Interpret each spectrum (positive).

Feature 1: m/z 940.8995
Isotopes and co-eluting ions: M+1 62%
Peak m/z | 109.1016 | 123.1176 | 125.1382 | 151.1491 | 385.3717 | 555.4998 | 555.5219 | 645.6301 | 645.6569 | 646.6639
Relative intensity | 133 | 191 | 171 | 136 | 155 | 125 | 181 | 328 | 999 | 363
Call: Fragments with one fitting formula: 151.1491 C11H19+, 109.1016 C8H13+. No confident formula. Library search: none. Retention time: 675 s. CE 20.

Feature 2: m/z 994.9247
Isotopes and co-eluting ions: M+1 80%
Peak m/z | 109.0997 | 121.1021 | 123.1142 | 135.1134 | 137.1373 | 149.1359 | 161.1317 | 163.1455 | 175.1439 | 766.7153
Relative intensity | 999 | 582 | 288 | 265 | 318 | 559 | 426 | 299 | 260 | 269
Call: No confident formula. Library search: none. Retention time: 675 s. CE 20.

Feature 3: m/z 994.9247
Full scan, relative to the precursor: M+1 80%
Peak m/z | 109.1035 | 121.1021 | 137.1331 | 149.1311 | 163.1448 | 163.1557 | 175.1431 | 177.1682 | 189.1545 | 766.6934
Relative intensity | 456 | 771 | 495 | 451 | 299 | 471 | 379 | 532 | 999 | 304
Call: Fragments with one fitting formula: 163.1557 C6H19N4O+, 137.1331 C10H17+. No confident formula. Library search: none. Retention time: 676 s. CE 20.

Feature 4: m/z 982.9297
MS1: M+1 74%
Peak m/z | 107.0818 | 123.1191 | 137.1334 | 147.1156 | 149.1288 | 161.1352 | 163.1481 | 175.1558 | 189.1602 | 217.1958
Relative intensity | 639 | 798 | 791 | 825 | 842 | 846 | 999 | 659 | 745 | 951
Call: Fragments with one fitting formula: 163.1481 C12H19+, 137.1334 C10H17+. No confident formula. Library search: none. Retention time: 691 s. CE 20.

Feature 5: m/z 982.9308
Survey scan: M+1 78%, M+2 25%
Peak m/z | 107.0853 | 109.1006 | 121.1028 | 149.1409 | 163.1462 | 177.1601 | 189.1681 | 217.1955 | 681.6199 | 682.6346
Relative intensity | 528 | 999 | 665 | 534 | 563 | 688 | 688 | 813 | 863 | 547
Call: Fragments with one fitting formula: 109.1006 C8H13+, 107.0853 C8H11+. No confident formula. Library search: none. Retention time: 692 s. CE 20.

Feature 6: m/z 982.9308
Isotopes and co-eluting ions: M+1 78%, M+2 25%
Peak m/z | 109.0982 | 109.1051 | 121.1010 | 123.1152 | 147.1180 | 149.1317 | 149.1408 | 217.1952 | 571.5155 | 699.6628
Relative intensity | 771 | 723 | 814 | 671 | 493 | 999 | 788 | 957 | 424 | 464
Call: Fragments with one fitting formula: 147.1180 C11H15+. No confident formula. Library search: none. Retention time: 692 s. CE 20.

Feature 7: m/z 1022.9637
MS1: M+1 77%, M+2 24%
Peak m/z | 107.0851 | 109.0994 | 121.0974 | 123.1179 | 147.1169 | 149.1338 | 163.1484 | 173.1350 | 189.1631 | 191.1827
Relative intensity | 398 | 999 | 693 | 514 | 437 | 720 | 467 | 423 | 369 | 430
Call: Best ion formula, uncertain: C71H124NO2+. A better scan would help confirm this. Retention time: 701 s. CE 20.

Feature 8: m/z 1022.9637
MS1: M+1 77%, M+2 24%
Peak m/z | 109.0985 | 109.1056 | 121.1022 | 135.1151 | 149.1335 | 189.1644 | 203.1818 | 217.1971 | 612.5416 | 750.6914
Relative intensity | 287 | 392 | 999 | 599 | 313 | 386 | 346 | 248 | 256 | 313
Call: Best ion formula, uncertain: C71H124NO2+. A better scan would help confirm this. Retention time: 701 s. CE 20.

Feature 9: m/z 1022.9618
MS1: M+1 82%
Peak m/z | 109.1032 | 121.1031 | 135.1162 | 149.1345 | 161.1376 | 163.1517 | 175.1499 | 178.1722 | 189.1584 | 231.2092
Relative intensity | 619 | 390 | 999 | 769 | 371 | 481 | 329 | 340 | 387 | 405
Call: Best ion formula, uncertain: C71H124NO2+. A better scan would help confirm this. Much of the strong signal is not assigned to this ion. Retention time: 701 s. CE 20.

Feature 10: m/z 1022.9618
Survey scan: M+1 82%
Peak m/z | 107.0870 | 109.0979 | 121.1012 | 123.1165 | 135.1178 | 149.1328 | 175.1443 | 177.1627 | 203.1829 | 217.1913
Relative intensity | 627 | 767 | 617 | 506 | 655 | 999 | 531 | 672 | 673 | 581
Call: Best ion formula, uncertain: C71H124NO2+. A better scan would help confirm this. Retention time: 702 s. CE 20.

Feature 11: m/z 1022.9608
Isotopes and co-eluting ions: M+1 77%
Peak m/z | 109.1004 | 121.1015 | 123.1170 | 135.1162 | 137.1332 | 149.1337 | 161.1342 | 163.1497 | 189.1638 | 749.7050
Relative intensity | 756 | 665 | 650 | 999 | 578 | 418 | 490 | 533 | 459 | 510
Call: Best ion formula, uncertain: C71H124NO2+. Confidence 0.78. Retention time: 702 s. CE 20.
Fragment ions: 109.1004 C8H13+; 137.1332 C10H17+; 189.1638 C14H21+; 749.7050 C51H91NO2+•

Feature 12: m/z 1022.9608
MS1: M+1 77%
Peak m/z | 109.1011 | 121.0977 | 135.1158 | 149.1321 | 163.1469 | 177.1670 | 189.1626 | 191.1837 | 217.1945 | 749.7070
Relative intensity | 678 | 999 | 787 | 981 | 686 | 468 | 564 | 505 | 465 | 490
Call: Best ion formula, uncertain: C71H124NO2+. A better scan would help confirm this. Much of the strong signal is not assigned to this ion. Retention time: 702 s. CE 20.

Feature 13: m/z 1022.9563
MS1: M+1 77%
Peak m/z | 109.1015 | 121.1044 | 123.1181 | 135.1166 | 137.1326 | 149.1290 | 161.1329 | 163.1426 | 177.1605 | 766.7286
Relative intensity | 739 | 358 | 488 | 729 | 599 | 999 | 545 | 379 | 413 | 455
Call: Ion C71H124NO2+, likely [M+NH4]+ of C71H120O2; structure open. Retention time: 703 s. CE 20.

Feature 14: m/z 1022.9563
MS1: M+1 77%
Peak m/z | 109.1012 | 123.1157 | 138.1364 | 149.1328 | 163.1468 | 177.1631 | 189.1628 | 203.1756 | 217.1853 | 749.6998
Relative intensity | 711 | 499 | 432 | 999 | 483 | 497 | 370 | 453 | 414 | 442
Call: Ion C71H124NO2+, likely [M+NH4]+ of C71H120O2; structure open. Confidence 0.75. Retention time: 703 s. CE 20.
Structure candidates for C71H120O2 [M+NH4]+, most likely first: CCCCCCCCCCCCCCCC(=O)OCC=C(C)CCC=C(C)CCC=C(C)CCC=C(C)CCC=C(C)CCC=C(C)CCC=C(C)CCC=C(C)CCC=C(C)CCC=C(C)CCC=C(C)C (in silico), p=0.15; other, p=0.85
Fragment ions: 109.1012 C8H13+; 177.1631 C13H21+; 189.1628 C14H21+; 749.6998 C55H89+

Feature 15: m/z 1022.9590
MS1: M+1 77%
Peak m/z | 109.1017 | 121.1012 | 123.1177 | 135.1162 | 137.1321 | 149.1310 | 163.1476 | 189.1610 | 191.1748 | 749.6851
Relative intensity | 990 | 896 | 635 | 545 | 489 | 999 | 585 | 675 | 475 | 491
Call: Best ion formula, uncertain: C71H124NO2+. Retention time: 703 s. CE 20.

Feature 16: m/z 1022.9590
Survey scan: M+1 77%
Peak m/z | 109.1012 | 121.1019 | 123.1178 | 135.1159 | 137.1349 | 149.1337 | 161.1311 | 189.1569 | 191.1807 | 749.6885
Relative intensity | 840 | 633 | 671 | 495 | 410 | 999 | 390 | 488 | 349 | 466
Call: Best ion formula, uncertain: C71H124NO2+. A better scan would help confirm this. Confidence 0.77. Retention time: 703 s. CE 20.
Fragment ions: 109.1012 C8H13+; 191.1807 C14H23+; 749.6885 C54H87N+•

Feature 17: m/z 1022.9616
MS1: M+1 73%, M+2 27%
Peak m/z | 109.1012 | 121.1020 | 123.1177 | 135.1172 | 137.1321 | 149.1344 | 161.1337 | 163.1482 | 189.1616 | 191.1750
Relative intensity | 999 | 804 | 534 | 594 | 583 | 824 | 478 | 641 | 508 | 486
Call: Best ion formula, uncertain: C71H124NO2+. A better scan would help confirm this. Confidence 0.77. Retention time: 704 s. CE 20.
Fragment ions: 109.1012 C8H13+; 137.1321 C10H17+; 161.1337 C12H17+; 163.1482 C12H19+

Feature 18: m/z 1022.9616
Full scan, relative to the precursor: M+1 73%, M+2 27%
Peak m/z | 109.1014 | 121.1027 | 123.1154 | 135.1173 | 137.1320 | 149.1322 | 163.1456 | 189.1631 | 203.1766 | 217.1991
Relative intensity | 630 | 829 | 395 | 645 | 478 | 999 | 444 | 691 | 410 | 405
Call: Fragments with one fitting formula: 137.1320 C10H17+, 109.1014 C8H13+. No confident formula. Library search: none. Retention time: 704 s. CE 20.

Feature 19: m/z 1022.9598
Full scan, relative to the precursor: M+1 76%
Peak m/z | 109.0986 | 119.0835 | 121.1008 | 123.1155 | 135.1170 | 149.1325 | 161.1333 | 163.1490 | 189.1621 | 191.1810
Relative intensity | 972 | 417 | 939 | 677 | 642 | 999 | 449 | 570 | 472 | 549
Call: Best ion formula, uncertain: C71H124NO2+. A better scan would help confirm this. Confidence 0.77. Retention time: 704 s. CE 20.
Fragment ions: 161.1333 C12H17+; 163.1490 C12H19+

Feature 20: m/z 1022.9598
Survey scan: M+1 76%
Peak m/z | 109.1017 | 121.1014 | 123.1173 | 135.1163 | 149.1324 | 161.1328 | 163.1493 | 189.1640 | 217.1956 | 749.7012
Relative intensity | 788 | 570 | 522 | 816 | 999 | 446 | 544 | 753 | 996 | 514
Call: Best ion formula, uncertain: C71H124NO2+. Confidence 0.78. Retention time: 704 s. CE 20.
Fragment ions: 109.1017 C8H13+; 161.1328 C12H17+; 163.1493 C12H19+; 189.1640 C14H21+; 217.1956 C16H25+; 749.7012 C55H89+

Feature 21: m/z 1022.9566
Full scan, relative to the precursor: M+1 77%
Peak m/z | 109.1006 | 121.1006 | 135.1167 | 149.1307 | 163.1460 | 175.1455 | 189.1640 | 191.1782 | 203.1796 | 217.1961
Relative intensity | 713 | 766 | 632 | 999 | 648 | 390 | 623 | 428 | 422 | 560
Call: Best ion formula, uncertain: C71H124NO2+. A better scan would help confirm this. Confidence 0.77. Retention time: 705 s. CE 20.
Fragment ions: 109.1006 C8H13+; 189.1640 C14H21+; 191.1782 C14H23+; 203.1796 C15H23+; 217.1961 C16H25+

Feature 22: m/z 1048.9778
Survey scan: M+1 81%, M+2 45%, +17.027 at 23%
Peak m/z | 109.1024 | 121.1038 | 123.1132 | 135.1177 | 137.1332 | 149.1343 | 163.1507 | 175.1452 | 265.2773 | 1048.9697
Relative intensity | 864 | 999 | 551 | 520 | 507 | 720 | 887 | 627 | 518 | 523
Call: Fragments with one fitting formula: 137.1332 C10H17+, 109.1024 C8H13+. No confident formula. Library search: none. Retention time: 705 s. CE 20.

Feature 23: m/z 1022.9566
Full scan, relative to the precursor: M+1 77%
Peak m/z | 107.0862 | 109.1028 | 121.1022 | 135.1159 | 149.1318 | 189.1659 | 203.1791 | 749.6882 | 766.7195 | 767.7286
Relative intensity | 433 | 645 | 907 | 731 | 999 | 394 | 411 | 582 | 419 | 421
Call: Best ion formula, uncertain: C71H124NO2+. Confidence 0.78. Retention time: 705 s. CE 20.
Fragment ions: 107.0862 C8H11+; 203.1791 C15H23+; 749.6882 C54H87N+•; 766.7195 C55H92N+; 767.7286 C55H93N+•

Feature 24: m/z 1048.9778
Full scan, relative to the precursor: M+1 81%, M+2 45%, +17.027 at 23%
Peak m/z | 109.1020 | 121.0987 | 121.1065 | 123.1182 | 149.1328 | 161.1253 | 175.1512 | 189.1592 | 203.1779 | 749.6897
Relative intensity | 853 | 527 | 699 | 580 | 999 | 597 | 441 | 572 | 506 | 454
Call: Fragments with one fitting formula: 109.1020 C8H13+. No confident formula. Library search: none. Retention time: 705 s. CE 20.

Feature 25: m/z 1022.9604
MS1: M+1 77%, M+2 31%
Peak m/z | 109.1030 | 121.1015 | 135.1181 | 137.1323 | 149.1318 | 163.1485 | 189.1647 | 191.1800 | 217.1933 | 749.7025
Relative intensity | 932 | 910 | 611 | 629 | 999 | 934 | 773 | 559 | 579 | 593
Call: Best ion formula, uncertain: C71H124NO2+. Confidence 0.78. Retention time: 706 s. CE 20.
Fragment ions: 137.1323 C10H17+; 163.1485 C12H19+; 189.1647 C14H21+; 191.1800 C14H23+; 749.7025 C51H91NO2+•

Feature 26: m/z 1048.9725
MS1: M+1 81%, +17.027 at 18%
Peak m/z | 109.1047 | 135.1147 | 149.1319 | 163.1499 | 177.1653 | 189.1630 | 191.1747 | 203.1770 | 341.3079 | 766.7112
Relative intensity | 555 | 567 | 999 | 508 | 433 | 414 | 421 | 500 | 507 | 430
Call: No confident formula. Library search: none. Retention time: 706 s. CE 20.

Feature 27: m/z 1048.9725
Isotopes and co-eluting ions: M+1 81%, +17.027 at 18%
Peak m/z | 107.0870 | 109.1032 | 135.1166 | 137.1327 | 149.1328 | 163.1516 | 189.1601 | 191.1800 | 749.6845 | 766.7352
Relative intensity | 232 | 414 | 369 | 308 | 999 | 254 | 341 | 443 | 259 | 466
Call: Fragments with one fitting formula: 137.1327 C10H17+. No confident formula. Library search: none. Retention time: 706 s. CE 20.

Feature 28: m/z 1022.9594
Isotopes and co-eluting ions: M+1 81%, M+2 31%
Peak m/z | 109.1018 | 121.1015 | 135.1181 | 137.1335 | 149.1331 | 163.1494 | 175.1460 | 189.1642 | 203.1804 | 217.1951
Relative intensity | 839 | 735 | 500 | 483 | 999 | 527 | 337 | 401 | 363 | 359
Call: Best ion formula, uncertain: C71H124NO2+. Confidence 0.78. Retention time: 707 s. CE 20.
Fragment ions: 109.1018 C8H13+; 137.1335 C10H17+; 163.1494 C12H19+; 189.1642 C14H21+; 203.1804 C15H23+; 217.1951 C16H25+

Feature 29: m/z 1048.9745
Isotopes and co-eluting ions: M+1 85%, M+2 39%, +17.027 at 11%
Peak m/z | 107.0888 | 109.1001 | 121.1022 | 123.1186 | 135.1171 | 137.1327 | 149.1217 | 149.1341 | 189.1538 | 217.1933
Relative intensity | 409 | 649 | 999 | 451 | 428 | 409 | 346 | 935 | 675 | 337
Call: Fragments with one fitting formula: 137.1327 C10H17+. No confident formula. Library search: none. Retention time: 707 s. CE 20.

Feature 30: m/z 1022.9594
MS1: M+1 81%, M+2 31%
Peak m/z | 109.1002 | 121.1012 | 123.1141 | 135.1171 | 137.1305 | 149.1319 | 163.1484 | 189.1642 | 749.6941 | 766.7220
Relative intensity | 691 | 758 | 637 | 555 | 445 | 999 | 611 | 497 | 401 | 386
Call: Best ion formula, uncertain: C71H124NO2+. Confidence 0.78. Retention time: 707 s. CE 20.
Fragment ions: 109.1002 C8H13+; 163.1484 C12H19+; 189.1642 C14H21+; 749.6941 C55H89+; 766.7220 C55H92N+

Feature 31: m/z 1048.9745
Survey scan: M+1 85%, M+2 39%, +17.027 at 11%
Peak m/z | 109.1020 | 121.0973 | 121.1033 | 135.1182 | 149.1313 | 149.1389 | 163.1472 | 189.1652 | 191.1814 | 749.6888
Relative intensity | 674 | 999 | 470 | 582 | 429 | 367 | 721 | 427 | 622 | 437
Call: Fragments with one fitting formula: 109.1020 C8H13+. No confident formula. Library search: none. Retention time: 707 s. CE 20.

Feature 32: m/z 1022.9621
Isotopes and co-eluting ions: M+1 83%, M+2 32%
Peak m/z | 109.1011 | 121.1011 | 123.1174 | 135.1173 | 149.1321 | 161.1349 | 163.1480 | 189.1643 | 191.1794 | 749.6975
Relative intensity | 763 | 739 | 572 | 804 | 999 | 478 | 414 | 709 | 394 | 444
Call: Best ion formula, uncertain: C71H124NO2+. Confidence 0.78. Retention time: 707 s. CE 20.
Fragment ions: 109.1011 C8H13+; 163.1480 C12H19+; 189.1643 C14H21+; 191.1794 C14H23+; 749.6975 C55H89+

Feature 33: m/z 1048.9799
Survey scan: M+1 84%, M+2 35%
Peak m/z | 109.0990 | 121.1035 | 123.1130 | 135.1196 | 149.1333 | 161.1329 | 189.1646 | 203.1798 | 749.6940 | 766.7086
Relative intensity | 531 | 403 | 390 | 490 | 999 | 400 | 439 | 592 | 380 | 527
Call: Fragments with one fitting formula: 161.1329 C12H17+. No confident formula. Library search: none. Retention time: 708 s. CE 20.

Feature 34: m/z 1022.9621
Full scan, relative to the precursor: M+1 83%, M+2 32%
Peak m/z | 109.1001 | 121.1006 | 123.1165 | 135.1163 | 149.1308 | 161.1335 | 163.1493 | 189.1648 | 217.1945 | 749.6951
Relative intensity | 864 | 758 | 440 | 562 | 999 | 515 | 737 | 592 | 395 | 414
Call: Best ion formula, uncertain: C71H124NO2+. A better scan would help confirm this. Confidence 0.77. Retention time: 708 s. CE 20.
Fragment ions: 109.1001 C8H13+; 161.1335 C12H17+; 163.1493 C12H19+; 189.1648 C14H21+; 217.1945 C16H25+; 749.6951 C55H89+

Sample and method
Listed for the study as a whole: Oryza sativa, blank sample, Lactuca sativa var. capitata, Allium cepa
Mass spectrometer: Waters Xevo G2 Q-Tof
Run details: tissue: leaf; organism: Laurus nobilis
Title: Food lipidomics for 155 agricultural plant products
